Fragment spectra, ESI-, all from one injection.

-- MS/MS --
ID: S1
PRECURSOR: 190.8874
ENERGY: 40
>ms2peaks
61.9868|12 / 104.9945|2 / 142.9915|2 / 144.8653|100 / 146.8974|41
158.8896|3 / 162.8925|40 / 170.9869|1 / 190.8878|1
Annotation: Reads as inorganic or metal-containing ion. The spectrum may be mixed. RT = 959 s

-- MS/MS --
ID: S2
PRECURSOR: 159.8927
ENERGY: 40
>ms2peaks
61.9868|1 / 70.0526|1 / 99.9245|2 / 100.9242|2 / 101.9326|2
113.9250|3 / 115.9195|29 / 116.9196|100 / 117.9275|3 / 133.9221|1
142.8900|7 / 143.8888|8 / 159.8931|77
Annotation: Reads as inorganic or metal-containing ion. RT = 956 s

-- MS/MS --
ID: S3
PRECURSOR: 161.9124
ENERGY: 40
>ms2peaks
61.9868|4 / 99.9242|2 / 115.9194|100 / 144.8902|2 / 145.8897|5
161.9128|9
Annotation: Reads as inorganic or metal-containing ion. The spectrum may be mixed. RT = 962 s

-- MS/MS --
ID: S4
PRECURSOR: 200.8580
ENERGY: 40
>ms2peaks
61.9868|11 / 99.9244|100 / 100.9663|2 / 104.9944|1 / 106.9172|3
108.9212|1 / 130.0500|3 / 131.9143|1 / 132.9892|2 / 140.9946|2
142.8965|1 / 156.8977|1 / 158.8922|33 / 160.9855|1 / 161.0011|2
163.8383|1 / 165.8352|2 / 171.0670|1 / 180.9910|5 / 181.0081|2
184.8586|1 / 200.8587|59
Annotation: Reads as inorganic or metal-containing ion. RT = 961 s

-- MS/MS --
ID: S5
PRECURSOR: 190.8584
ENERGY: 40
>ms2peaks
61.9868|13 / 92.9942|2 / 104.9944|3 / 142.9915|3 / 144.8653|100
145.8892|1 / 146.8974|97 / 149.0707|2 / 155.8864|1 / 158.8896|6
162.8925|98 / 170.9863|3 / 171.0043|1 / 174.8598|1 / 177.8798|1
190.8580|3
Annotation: Reads as inorganic or metal-containing ion. The spectrum may be mixed. RT = 958 s

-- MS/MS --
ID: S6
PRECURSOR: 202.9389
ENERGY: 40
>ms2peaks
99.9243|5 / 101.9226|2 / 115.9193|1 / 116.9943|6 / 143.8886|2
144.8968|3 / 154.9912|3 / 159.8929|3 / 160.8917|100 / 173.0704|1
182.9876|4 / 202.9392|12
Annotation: Reads as inorganic or metal-containing ion. RT = 966 s

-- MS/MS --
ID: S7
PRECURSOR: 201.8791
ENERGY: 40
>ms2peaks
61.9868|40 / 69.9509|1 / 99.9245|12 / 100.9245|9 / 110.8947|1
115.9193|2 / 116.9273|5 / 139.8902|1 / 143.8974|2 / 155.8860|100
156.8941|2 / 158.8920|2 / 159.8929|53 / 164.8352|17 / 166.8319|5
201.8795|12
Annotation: Reads as inorganic or metal-containing ion. The spectrum may be mixed. RT = 961 s

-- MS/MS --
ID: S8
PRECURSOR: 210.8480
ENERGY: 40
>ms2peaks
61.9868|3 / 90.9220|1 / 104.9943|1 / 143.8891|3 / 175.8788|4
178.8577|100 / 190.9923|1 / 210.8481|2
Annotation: Reads as inorganic or metal-containing ion. RT = 960 s

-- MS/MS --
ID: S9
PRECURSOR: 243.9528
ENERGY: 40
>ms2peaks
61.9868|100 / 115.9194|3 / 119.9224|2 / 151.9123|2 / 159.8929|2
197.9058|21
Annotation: Reads as inorganic or metal-containing ion. The spectrum may be mixed. RT = 962 s

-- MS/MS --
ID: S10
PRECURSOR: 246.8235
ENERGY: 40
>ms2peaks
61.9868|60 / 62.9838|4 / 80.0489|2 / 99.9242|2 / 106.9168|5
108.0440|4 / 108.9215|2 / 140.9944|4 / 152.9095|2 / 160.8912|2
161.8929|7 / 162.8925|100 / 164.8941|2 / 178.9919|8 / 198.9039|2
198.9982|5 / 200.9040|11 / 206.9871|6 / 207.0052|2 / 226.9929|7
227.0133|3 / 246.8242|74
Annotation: Reads as inorganic or metal-containing ion. The spectrum may be mixed. RT = 962 s

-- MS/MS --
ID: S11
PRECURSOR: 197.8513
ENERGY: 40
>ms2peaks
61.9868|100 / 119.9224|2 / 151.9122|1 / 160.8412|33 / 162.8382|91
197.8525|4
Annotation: Reads as inorganic or metal-containing ion. This scan alone may not settle the call. The spectrum may be mixed. RT = 960 s

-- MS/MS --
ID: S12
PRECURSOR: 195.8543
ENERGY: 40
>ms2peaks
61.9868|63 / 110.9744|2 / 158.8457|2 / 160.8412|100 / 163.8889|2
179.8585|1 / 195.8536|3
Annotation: Reads as inorganic or metal-containing ion. The spectrum may be mixed. RT = 961 s

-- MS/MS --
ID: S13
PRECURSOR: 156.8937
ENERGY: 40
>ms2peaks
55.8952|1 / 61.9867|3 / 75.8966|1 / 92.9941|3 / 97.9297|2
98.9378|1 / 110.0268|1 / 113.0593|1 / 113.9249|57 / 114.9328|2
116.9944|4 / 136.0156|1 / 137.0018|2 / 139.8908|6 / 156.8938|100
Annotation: Reads as inorganic or metal-containing ion. RT = 964 s

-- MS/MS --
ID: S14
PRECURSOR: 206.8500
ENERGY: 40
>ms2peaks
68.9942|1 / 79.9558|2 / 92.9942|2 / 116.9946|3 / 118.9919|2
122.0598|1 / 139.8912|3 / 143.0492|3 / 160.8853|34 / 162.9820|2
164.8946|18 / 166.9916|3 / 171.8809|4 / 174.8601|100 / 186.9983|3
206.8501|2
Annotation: Reads as inorganic or metal-containing ion. The spectrum may be mixed. RT = 960 s

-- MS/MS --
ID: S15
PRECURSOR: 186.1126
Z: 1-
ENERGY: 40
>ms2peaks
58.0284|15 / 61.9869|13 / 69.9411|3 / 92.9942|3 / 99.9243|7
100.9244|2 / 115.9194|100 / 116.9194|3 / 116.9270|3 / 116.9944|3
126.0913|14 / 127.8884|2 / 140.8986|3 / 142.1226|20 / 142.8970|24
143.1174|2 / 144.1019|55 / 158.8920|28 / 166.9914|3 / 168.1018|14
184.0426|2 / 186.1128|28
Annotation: Tentative composition C9H16NO3-. RT = 962 s

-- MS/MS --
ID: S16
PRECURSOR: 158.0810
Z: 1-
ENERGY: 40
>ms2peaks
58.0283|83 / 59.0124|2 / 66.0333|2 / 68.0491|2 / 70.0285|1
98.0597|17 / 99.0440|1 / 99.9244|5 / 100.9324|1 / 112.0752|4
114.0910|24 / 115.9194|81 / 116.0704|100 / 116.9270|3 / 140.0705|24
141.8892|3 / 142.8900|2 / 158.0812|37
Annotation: Losses from the precursor: H2O to 140.0705, C2H2O to 116.0704, CO2 to 114.0910, C2H4O2 to 98.0597. RT = 963 s

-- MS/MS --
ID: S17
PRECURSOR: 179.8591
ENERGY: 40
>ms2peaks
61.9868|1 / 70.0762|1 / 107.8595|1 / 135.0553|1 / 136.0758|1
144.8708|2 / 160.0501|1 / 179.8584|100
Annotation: Reads as inorganic or metal-containing ion. RT = 963 s

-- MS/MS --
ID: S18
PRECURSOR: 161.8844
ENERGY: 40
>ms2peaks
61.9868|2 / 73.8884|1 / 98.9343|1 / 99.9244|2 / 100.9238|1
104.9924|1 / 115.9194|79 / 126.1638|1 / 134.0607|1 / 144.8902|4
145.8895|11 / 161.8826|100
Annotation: Reads as inorganic or metal-containing ion. The spectrum may be mixed. RT = 967 s

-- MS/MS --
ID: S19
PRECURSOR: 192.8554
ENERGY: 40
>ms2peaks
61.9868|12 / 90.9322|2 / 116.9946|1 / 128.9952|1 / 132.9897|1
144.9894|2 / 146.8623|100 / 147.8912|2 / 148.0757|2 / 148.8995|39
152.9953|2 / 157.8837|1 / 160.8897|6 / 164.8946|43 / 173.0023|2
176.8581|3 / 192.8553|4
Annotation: Reads as inorganic or metal-containing ion. The spectrum may be mixed. RT = 964 s

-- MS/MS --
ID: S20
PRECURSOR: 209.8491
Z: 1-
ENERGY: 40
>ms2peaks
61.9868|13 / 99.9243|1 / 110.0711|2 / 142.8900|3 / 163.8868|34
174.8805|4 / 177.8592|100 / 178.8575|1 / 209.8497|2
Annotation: Reads as inorganic or metal-containing ion. RT = 961 s

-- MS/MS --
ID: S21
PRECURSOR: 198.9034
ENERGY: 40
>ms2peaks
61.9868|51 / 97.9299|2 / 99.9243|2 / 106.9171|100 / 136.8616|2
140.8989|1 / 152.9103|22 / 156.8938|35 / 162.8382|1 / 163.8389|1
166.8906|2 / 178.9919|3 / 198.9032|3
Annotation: Reads as inorganic or metal-containing ion. RT = 959 s

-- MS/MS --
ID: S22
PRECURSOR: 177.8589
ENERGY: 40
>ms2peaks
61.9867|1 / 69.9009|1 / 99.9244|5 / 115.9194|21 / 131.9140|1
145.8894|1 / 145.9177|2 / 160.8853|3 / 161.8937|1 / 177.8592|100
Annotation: Reads as inorganic or metal-containing ion. RT = 961 s

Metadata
Species: Mus musculus
Instrument: Thermo Q Exactive Plus Orbitrap
This injection: genotype: Fgf21 floxed control (wild type); treatment: transverse aortic constriction; method: negative ion mode, reversed phase C18; material: heart; time: 8 weeks post-surgery; surgery: TAC
Data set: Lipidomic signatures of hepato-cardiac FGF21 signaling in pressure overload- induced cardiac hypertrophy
